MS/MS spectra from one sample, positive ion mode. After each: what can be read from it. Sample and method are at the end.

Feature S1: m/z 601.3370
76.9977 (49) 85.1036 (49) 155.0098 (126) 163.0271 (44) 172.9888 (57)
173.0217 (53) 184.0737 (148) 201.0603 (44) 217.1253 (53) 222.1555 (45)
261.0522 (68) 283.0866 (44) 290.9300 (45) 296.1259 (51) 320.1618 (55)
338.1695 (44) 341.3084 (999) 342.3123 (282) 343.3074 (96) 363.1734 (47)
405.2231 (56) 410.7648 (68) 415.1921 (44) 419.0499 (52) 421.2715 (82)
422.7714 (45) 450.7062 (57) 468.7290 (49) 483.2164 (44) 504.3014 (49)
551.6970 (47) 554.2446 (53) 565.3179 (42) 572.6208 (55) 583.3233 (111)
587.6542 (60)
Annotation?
Tentatively the lipid LPI 18:0 (C27H53O12P, [M+H]+). This scan alone may not settle the call. Retention 9.1 min.

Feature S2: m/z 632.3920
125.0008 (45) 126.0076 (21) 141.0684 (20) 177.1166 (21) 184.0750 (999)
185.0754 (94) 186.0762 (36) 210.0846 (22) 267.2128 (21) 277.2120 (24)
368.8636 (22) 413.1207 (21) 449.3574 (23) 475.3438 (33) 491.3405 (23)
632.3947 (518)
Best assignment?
Tentatively the lipid PC 24:3;O (C32H58NO9P, [M+H]+). Retention 9.1 min.

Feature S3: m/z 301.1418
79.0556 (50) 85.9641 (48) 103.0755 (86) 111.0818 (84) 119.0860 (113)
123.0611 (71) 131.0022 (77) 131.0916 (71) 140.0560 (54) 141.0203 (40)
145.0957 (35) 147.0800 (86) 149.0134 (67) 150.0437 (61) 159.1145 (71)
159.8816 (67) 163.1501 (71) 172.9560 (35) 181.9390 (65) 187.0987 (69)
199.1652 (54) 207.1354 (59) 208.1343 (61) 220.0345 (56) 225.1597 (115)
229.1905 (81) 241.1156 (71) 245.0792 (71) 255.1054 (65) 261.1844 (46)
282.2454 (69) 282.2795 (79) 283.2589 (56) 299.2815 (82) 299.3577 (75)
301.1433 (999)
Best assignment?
Peaks explained: 119.0860 C9H11+, 103.0755 C5H11O2+. Tentative composition C16H22NaO4+. Retention 8.9 min.

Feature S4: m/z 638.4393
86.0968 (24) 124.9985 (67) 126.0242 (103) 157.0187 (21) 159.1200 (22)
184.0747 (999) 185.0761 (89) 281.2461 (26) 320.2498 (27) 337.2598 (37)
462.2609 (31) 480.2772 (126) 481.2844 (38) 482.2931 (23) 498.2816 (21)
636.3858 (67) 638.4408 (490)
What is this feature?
Fragment formulas: 480.2772 C22H43NO8P+, 184.0747 C5H15NO4P+. Tentatively the lipid PC O-24:1;O2 (C32H64NO9P, [M+H]+). Retention 9.1 min.

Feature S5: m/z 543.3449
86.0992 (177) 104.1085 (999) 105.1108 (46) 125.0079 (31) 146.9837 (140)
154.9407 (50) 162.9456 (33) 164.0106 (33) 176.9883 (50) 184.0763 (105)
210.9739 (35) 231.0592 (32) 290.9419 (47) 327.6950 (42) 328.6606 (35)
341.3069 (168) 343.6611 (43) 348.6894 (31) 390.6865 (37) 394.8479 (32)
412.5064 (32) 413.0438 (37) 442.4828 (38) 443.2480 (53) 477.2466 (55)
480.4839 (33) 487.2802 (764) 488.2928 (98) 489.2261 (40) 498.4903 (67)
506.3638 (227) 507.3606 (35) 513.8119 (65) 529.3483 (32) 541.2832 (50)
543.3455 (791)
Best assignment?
Tentative composition C27H53NaO7P+. This ion alone may not settle the call. Retention 9.2 min.

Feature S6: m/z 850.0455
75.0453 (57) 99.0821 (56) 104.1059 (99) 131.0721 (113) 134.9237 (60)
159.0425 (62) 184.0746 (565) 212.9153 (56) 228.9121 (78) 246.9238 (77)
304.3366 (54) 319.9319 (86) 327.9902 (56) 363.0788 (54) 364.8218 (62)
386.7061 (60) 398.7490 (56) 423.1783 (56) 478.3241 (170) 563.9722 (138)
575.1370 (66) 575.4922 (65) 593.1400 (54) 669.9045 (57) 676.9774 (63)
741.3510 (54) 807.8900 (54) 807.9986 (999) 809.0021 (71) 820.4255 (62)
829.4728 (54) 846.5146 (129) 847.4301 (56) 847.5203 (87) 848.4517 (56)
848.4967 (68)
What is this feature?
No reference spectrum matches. No confident formula. Small ions: 131.0721 C6H11O3+, 75.0453 C3H7O2+. Retention 8.9 min.

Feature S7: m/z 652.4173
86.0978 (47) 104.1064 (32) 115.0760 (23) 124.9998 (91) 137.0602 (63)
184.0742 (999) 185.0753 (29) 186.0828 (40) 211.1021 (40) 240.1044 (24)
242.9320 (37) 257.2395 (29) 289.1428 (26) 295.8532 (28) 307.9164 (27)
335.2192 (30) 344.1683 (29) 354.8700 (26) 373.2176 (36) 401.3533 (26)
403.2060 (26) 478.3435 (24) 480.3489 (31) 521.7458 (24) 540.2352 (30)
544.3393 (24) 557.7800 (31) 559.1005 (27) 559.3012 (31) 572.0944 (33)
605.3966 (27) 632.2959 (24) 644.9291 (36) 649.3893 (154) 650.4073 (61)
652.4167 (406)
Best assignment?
Fragments: 184.0742 C5H15NO4P+, 137.0602 C8H9O2+, 86.0978 C5H12N+. Tentative composition C32H63NO10P+. Retention 9.0 min.

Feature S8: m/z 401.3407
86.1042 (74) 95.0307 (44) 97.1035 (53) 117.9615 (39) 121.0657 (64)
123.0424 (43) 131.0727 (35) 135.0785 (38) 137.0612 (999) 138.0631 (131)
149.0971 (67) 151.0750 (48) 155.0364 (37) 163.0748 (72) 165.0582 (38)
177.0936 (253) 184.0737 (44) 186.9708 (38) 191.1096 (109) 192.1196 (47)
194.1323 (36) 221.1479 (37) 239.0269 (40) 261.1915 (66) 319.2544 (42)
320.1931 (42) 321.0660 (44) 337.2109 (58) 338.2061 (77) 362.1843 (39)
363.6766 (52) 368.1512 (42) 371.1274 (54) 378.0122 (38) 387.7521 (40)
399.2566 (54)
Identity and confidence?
Main product ions: 149.0971 C10H13O+, 137.0612 C8H9O2+, 121.0657 C8H9O+. Tentative composition C27H45O2+. Retention 9.1 min.
Candidates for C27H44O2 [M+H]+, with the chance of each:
- CC(=CCCC(C)CCCC1(C)CCc2cc(O)cc(C)c2O1)CCCC(C)C (14%)
- CC(=CCCC1(C)CCc2cc(O)cc(C)c2O1)CCCC(C)CCCC(C)C (10%)
- CC(C)=CCCC(C)CCCC(C)CCCC1(C)CCc2cc(O)cc(C)c2O1 (4%)
- not listed (72%)

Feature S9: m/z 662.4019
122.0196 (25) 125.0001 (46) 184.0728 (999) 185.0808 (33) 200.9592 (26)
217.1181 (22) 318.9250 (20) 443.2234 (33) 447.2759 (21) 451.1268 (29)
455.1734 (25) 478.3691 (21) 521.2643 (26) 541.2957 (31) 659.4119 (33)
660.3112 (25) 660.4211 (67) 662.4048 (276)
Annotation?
Tentative composition C33H61NO10P+. This scan alone may not settle the call. Retention 9.1 min.

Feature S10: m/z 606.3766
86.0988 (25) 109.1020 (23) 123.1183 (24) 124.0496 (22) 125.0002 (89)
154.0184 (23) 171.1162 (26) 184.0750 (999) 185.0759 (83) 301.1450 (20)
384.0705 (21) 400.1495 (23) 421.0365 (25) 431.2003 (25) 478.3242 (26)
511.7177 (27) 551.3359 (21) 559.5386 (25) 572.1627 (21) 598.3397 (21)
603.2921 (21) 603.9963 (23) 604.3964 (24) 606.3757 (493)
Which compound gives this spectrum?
Tentative composition C30H57NO9P+. This scan alone may not settle the call. Retention 9.0 min.

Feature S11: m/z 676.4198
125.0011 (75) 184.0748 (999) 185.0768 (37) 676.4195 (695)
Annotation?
Assigned ions: 184.0748 C5H15NO4P+, 125.0011 C2H6O4P+. Probably PC 26:3;O2, C34H62NO10P, as [M+H]+. Retention 8.9 min.

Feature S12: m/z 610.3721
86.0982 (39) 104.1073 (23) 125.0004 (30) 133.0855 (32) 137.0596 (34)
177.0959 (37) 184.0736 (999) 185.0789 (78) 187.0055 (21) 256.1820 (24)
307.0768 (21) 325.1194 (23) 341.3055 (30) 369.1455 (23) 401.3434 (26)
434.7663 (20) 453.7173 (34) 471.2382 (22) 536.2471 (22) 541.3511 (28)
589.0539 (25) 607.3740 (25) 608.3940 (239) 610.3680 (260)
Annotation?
The ion is C29H57NO10P+. Class: Glycerophospholipids. This scan alone may not settle the call. Retention 9.1 min.

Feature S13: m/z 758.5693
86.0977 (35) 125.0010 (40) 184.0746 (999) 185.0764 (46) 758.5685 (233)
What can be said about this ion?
Tentatively the lipid PC 34:2 (C42H80NO8P, [M+H]+). Retention 9.0 min.

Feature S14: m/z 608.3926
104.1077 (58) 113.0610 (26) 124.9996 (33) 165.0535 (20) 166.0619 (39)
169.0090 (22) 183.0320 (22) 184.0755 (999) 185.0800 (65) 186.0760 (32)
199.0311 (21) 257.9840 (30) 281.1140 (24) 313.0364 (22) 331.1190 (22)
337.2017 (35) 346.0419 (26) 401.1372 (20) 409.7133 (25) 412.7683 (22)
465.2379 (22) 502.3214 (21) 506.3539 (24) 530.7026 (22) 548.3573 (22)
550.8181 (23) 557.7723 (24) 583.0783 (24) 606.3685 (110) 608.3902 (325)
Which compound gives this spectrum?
Main product ions: 184.0755 C5H15NO4P+, 104.1077 C5H14NO+. Probably PC 22:1;O, C30H58NO9P, as [M+H]+. Retention 9.0 min.

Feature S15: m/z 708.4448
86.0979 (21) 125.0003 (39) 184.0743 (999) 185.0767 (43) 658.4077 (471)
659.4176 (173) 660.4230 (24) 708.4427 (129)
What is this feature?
Tentative composition C35H67NO11P+. Retention 9.0 min.

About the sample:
Source: Mus musculus
Mass spectrometer: maXis 4G
Preparation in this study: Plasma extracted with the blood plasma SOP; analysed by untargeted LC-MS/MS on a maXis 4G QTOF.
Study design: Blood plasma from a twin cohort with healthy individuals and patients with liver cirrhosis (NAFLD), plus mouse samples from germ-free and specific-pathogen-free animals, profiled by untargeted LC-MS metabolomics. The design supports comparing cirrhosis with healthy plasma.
Group: germ-free mouse
Dataset: Nobel twin study blood plasma
Repository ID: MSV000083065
